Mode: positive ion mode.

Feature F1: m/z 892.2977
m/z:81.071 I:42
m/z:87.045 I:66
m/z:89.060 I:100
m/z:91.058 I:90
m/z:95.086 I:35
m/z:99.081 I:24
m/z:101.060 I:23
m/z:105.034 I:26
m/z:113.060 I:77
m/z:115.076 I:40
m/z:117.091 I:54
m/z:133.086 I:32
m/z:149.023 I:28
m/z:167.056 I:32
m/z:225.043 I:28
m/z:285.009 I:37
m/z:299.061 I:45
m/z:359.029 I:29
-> Fragments with one fitting formula: 89.060 C4H9O2+, 87.045 C4H7O2+, 81.071 C6H9+. Often a marker: 89.060 (polyethylene glycol unit); isomers are possible. Eluted at 49.4 min.

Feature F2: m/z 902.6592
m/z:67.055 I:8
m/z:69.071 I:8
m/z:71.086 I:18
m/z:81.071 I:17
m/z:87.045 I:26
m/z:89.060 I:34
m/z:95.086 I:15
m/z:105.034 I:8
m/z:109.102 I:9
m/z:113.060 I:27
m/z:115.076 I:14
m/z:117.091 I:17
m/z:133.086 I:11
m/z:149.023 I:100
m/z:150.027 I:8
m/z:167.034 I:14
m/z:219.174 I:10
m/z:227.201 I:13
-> Fragments with one fitting formula: 89.060 C4H9O2+, 87.045 C4H7O2+, 81.071 C6H9+, 71.086 C5H11+, 69.071 C5H9+, 67.055 C5H7+. Often a marker: 89.060 (polyethylene glycol unit); isomers are possible. Eluted at 49.4 min.

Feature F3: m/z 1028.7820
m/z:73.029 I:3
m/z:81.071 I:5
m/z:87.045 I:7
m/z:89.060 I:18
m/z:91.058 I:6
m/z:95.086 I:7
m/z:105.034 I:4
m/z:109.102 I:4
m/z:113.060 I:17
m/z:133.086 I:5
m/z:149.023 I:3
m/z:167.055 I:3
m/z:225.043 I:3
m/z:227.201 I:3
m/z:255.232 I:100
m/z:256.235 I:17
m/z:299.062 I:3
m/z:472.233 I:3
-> Fragments with one fitting formula: 89.060 C4H9O2+, 87.045 C4H7O2+, 81.071 C6H9+. Often a marker: 89.060 (polyethylene glycol unit); isomers are possible. Eluted at 49.5 min.

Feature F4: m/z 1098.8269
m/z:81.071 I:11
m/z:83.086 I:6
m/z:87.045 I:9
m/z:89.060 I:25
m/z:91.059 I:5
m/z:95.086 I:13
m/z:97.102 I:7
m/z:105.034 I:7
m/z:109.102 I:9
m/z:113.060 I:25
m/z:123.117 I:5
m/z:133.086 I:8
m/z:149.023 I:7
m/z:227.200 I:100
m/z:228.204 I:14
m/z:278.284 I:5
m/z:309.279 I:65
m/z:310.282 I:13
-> Fragments with one fitting formula: 97.102 C7H13+, 89.060 C4H9O2+, 87.045 C4H7O2+, 83.086 C6H11+, 81.071 C6H9+. Often a marker: 89.060 (polyethylene glycol unit); isomers are possible. Eluted at 49.5 min.

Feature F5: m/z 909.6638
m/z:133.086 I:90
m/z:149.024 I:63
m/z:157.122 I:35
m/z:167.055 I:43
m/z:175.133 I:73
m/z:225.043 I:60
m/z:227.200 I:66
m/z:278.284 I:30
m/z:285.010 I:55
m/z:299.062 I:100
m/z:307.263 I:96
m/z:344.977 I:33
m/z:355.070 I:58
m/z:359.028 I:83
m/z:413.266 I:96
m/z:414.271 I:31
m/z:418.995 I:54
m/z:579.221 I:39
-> Reads as siloxane background ion. Eluted at 49.4 min.

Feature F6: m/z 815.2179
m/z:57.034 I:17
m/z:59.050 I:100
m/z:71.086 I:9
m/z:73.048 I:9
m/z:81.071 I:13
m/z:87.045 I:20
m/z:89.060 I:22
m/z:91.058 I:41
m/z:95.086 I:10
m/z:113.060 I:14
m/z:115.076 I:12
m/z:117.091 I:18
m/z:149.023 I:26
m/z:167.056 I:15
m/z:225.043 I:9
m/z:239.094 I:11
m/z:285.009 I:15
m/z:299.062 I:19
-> Fragments with one fitting formula: 89.060 C4H9O2+, 87.045 C4H7O2+, 81.071 C6H9+, 71.086 C5H11+, 59.050 C3H7O+, 57.034 C3H5O+. Often a marker: 89.060 (polyethylene glycol unit); isomers are possible. Eluted at 49.5 min.

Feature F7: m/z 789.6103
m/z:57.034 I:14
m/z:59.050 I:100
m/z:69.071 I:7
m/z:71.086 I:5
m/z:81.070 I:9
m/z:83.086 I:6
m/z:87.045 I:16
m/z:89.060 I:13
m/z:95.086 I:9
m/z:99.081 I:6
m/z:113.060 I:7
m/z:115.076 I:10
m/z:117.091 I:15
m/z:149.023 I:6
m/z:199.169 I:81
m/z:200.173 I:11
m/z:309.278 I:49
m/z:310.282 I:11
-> Fragments with one fitting formula: 89.060 C4H9O2+, 87.045 C4H7O2+, 83.086 C6H11+, 81.070 C6H9+, 71.086 C5H11+, 69.071 C5H9+, 59.050 C3H7O+, 57.034 C3H5O+. Eluted at 49.3 min.

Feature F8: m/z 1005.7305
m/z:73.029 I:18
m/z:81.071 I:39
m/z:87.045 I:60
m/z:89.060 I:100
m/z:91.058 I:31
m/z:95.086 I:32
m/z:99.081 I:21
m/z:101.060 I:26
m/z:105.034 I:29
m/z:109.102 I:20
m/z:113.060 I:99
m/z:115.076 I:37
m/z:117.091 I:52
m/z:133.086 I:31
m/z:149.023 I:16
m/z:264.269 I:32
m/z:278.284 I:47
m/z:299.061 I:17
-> Fragments with one fitting formula: 89.060 C4H9O2+, 87.045 C4H7O2+, 81.071 C6H9+, 73.029 C3H5O2+. Often a marker: 89.060 (polyethylene glycol unit); isomers are possible. Eluted at 49.5 min.

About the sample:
Sample origin: Theonella swinhoei
Mass spectrometer: Q Exactive
Strain: yellow chemotype
Data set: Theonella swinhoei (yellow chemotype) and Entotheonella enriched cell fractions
